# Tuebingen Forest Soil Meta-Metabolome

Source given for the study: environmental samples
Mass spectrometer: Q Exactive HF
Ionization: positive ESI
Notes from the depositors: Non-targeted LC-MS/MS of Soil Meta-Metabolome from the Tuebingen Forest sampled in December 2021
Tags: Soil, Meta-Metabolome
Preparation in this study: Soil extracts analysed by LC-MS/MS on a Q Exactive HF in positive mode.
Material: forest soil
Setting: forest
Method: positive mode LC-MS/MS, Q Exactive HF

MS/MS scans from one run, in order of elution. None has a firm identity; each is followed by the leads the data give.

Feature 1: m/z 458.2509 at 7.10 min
149.0961 999 C10H13O+
458.2508 826 C24H37NNaO6+ (precursor)
121.1013 520
399.2130 500
107.0858 333 C8H11+
269.2261 304 C20H29+
60.0451 294 C2H6NO+
416.2403 262 C22H35NNaO5+
93.0703 261 C7H9+
95.0859 260 C7H11+
145.1012 257
81.0704 231 C6H9+
109.1014 229 C8H13+
137.1325 213 C10H17+
381.2029 200
95.0496 194 C6H7O+
74.0970 179 C4H12N+
135.1168 169
133.1013 168
164.0931 160
131.0856 157
70.0657 154 C4H8N+
Annotation: Ion formula probably C24H37NNaO6+. Another ion of the same compound would help confirm this. Confidence 0.56.

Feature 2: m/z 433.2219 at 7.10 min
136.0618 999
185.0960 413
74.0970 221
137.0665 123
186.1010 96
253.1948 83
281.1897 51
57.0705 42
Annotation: Ion formula probably C24H33O7+. Some main peaks are unassigned, so the spectrum may be mixed.

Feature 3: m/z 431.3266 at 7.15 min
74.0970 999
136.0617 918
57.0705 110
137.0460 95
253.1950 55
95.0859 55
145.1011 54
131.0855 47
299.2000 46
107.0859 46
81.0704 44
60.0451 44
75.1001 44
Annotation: Fragments with one fitting formula: 137.0460 C5H5N4O+, 95.0859 C7H11+, 74.0970 C4H12N+.

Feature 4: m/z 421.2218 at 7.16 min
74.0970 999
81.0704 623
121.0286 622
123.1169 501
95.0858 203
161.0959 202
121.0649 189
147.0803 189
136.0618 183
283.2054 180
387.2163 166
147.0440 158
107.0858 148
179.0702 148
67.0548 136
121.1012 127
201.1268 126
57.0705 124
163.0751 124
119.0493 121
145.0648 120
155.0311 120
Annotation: Fragments with one fitting formula: 161.0959 C11H13O+, 147.0803 C10H11O+, 121.0649 C8H9O+, 107.0858 C8H11+, 95.0858 C7H11+, 81.0704 C6H9+, 74.0970 C4H12N+.

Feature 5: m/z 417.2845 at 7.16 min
203.1064 999 C13H15O2+
74.0970 232
204.1100 168
136.0618 153
81.0704 152 C6H9+
257.1895 125
95.0859 121 C7H11+
83.0860 101 C6H11+
299.2002 98 C20H27O2+
57.0705 92 C4H9+
69.0705 88 C5H9+
121.1013 85
109.1014 82 C8H13+
93.0703 81 C7H9+
123.1168 74
67.0548 74 C5H7+
107.0859 72 C8H11+
135.1168 71
287.2225 62 C16H31O4+
71.0861 62 C5H11+
55.0549 53 C4H7+
97.1014 50 C7H13+
Annotation: Likely formula C22H40O7 ([M+H]+, ion C22H41O7+). Confidence 0.78.

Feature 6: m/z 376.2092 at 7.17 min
60.0450 999 C2H6NO+
203.1793 385 C15H23+
147.1167 221
109.1014 118 C8H13+
105.0701 108 C8H9+
95.0859 99 C7H11+
119.0857 80 C9H11+
133.1012 78
204.1827 69
123.1169 51
376.2070 50 C19H31NNaO5+ (precursor)
161.1325 48 C12H17+
81.0704 44 C6H9+
121.1013 43
107.0858 42 C8H11+
317.1710 41
Annotation: Ion formula probably C19H31NNaO5+. Another ion of the same compound would help confirm this. Confidence 0.59.

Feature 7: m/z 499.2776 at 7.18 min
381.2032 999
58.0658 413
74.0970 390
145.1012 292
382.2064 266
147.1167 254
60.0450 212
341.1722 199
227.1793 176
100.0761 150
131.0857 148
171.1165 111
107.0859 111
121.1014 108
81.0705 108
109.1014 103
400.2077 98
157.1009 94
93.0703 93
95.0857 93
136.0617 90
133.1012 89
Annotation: Fragments with one fitting formula: 109.1014 C8H13+, 107.0859 C8H11+, 100.0761 C5H10NO+, 95.0857 C7H11+, 93.0703 C7H9+, 81.0705 C6H9+, 74.0970 C4H12N+.

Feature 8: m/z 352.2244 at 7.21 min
352.2240 999 C21H31NNaO2+ (precursor)
74.0970 554 C4H12N+
81.0704 103 C6H9+
95.0859 96 C7H11+
121.1013 85
109.1014 72 C8H13+
107.0858 69 C8H11+
57.0706 67 C4H9+
147.0804 64 C10H11O+
60.0451 59 C2H6NO+
93.0704 59 C7H9+
133.1012 53
69.0703 47 C5H9+
67.0549 47 C5H7+
218.1335 46
145.1007 42
105.0701 41 C8H9+
123.1170 41
119.0854 39 C9H11+
136.0611 36
55.0549 36 C4H7+
147.1165 35
Annotation: Ion formula probably C21H31NNaO2+. Another ion of the same compound would help confirm this. Confidence 0.65.

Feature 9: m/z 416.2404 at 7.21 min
416.2400 999 C22H35NNaO5+ (precursor)
135.1167 578
95.0858 530 C7H11+
60.0450 511 C2H6NO+
121.1012 407
357.2029 348
107.0857 340 C8H11+
74.0969 316 C4H12N+
109.1014 259 C8H13+
81.0703 212 C6H9+
136.0617 158
123.1169 143
93.0703 142 C7H9+
161.0596 130 C10H9O2+
249.1094 125 C12H18NaO4+
203.1062 116 C13H15O2+
119.0857 113 C9H11+
299.1997 97
358.2056 91
105.0703 90 C8H9+
133.1010 84
147.1168 82
Annotation: Ion formula probably C22H35NNaO5+. Another ion of the same compound would help confirm this. Confidence 0.86.

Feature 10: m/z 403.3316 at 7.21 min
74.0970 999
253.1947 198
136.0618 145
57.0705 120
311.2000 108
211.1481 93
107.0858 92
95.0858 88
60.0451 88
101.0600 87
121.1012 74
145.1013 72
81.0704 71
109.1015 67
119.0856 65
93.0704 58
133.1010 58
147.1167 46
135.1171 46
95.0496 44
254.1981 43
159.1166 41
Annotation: Candidate ion formulas, none certain: C25H43N2O2+ (72% of fragment height). Top candidate: [M+H]+ of C25H42N2O2. Assuming C25H43N2O2+: main product ions: 211.1481 C16H19+, 119.0856 C9H11+, 109.1015 C8H13+, 107.0858 C8H11+, 101.0600 C5H9O2+, 95.0858 C7H11+, 95.0496 C6H7O+, 93.0704 C7H9+, 81.0704 C6H9+, 74.0970 C4H12N+, 60.0451 C2H6NO+, 57.0705 C4H9+.

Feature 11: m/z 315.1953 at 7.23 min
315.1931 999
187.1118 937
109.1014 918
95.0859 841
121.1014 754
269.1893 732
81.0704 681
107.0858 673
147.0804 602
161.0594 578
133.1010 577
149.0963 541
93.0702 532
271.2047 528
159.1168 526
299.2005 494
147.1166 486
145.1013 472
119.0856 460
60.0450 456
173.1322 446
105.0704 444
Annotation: Precursor loses CH2O2 to 269.1893. Fragments with one fitting formula: 149.0963 C10H13O+, 119.0856 C9H11+, 109.1014 C8H13+, 107.0858 C8H11+, 105.0704 C8H9+, 95.0859 C7H11+, 93.0702 C7H9+, 81.0704 C6H9+.

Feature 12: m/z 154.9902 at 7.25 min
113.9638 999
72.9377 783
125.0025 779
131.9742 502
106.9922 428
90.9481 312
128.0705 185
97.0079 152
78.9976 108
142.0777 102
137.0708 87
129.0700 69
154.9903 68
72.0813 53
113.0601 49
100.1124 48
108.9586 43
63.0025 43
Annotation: Likely iron adduct ion: FeC4H7N2O+. Confidence 0.90.

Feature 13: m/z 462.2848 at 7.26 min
74.0970 999 C4H12N+
147.1168 503
285.2204 387
95.0859 386 C7H11+
60.0450 385 C2H6NO+
243.2104 382 C18H27+
133.1012 371
136.0617 320
81.0703 261 C6H9+
159.1168 220
145.1012 200
119.0858 195 C9H11+
107.0857 195 C8H11+
121.1012 194
105.0701 181 C8H9+
93.0702 172 C7H9+
189.1271 169 C13H17O+
109.1015 168 C8H13+
135.1166 150
173.1328 145
57.0705 144 C4H9+
267.2102 141 C20H27+
Annotation: Ion formula probably C26H40NO6+. Confidence 0.87.

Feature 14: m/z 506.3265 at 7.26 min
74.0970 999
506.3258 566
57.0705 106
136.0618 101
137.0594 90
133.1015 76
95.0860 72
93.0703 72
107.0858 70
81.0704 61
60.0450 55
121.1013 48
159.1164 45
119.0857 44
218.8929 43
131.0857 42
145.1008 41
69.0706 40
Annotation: Candidate ion formulas, none certain: C32H44NO4+ (69% of fragment height). Assuming C32H44NO4+: peaks explained: 137.0594 C8H9O2+, 119.0857 C9H11+, 107.0858 C8H11+, 95.0860 C7H11+, 93.0703 C7H9+, 81.0704 C6H9+, 74.0970 C4H12N+, 69.0706 C5H9+, 60.0450 C2H6NO+, 57.0705 C4H9+.

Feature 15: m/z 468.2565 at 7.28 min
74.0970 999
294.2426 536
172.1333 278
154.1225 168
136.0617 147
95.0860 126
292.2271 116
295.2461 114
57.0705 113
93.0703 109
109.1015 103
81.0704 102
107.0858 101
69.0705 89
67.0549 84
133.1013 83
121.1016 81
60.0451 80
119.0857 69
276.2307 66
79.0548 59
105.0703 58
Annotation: Fragments with one fitting formula: 172.1333 C9H18NO2+, 154.1225 C9H16NO+, 119.0857 C9H11+, 109.1015 C8H13+, 107.0858 C8H11+, 105.0703 C8H9+, 95.0860 C7H11+, 93.0703 C7H9+, 81.0704 C6H9+, 79.0548 C6H7+.

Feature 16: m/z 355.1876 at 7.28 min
323.1611 999
355.1875 809 C20H28NaO4+ (precursor)
74.0970 631
60.0450 302
324.1636 261
81.0704 256 C6H9+
95.0858 255 C7H11+
299.1992 220 C18H28NaO2+
107.0859 205 C8H11+
136.0616 205
253.1935 189
85.0652 172 C5H9O+
109.1015 170 C8H13+
131.0853 170
133.1019 167
121.1011 157
69.0706 155 C5H9+
145.1014 150
171.1167 144
93.0699 129 C7H9+
119.0853 124 C9H11+
188.1069 121
Annotation: Ion formula probably C20H28NaO4+. Confidence 0.60.

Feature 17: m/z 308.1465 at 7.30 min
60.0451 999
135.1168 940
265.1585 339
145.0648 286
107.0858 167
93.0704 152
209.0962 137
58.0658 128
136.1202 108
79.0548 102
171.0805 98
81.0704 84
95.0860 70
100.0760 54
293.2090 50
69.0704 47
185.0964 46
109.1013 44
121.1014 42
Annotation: Fragments with one fitting formula: 107.0858 C8H11+, 100.0760 C5H10NO+, 95.0860 C7H11+, 93.0704 C7H9+, 81.0704 C6H9+, 79.0548 C6H7+.

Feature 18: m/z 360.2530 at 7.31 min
301.2153 999
107.0857 695 C8H11+
133.1010 685
81.0703 677 C6H9+
121.1013 630
74.0970 623 C4H12N+
109.1014 599 C8H13+
95.0858 593 C7H11+
60.0451 592 C2H6NO+
301.1788 550
147.1166 542
93.0702 478 C7H9+
119.0857 451 C9H11+
149.0961 438 C10H13O+
123.1170 410
159.1168 397
105.0700 380 C8H9+
145.1012 377
255.2103 366 C19H27+
173.1324 340
135.1170 339
131.0860 330
Annotation: Likely formula C22H33NO3 ([M+H]+, ion C22H34NO3+). Confidence 0.82.

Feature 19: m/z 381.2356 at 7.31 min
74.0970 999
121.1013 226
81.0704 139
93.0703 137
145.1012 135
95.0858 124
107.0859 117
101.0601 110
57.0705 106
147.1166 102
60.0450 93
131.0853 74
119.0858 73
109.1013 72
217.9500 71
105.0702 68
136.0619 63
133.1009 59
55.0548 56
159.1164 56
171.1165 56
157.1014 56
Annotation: Candidate ion formulas, none certain: C24H33N2S+ (72% of fragment height). Fragments with one fitting formula: 119.0858 C9H11+, 109.1013 C8H13+, 107.0859 C8H11+, 105.0702 C8H9+, 101.0601 C5H9O2+, 95.0858 C7H11+, 93.0703 C7H9+, 81.0704 C6H9+, 74.0970 C4H12N+.

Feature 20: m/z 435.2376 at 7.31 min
136.0618 999
123.1169 713
145.0647 681 C10H9O+
81.0704 559 C6H9+
283.2053 491 C20H27O+
74.0970 435
121.0286 380 C7H5O2+
401.2317 289
161.0960 287 C11H13O+
147.0804 242 C10H11O+
201.1273 202 C14H17O+
187.1116 188 C13H15O+
179.0701 186 C10H11O3+
95.0859 181 C7H11+
147.0441 169 C9H7O2+
145.1010 157
121.0649 148 C8H9O+
75.0446 136 C3H7O2+
284.2089 126
265.1947 123 C20H25+
163.0754 122 C10H11O2+
67.0548 118 C5H7+
Annotation: Likely formula C24H34O7 ([M+H]+, ion C24H35O7+). Another ion of the same compound would help confirm this. Confidence 0.73.

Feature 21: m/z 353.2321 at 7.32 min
74.0970 999
121.1013 738
181.1220 437 C11H17O2+
81.0704 368 C6H9+
95.0859 365 C7H11+
107.0858 351 C8H11+
93.0702 283 C7H9+
163.1116 231 C11H15O+
57.0706 229 C4H9+
60.0450 218
119.0857 206 C9H11+
109.1014 205 C8H13+
135.1169 170
67.0548 166 C5H7+
133.1015 144
105.0702 141 C8H9+
136.0618 134
233.1530 131 C15H21O2+
123.1172 121
145.1016 121
69.0706 118 C5H9+
205.1588 117 C14H21O+
Annotation: Likely formula C20H32O5 ([M+H]+, ion C20H33O5+). Confidence 0.83.

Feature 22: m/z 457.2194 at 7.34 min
425.1930 999 C23H30NaO6+
457.2179 297 C24H34NaO7+ (precursor)
426.1963 290
381.2038 139 C22H30NaO4+
121.1013 134
60.0451 120
74.0970 110
133.1012 95
131.0856 95
149.0962 95 C10H13O+
173.1327 91
95.0859 85 C7H11+
98.0604 84
147.1167 81
164.0931 74
81.0704 73 C6H9+
398.2029 70
93.0703 70 C7H9+
145.1013 67
107.0858 67 C8H11+
159.1167 65
225.1637 63 C17H21+
Annotation: Likely formula C24H34O7 ([M+Na]+, ion C24H34NaO7+). Confidence 0.77.
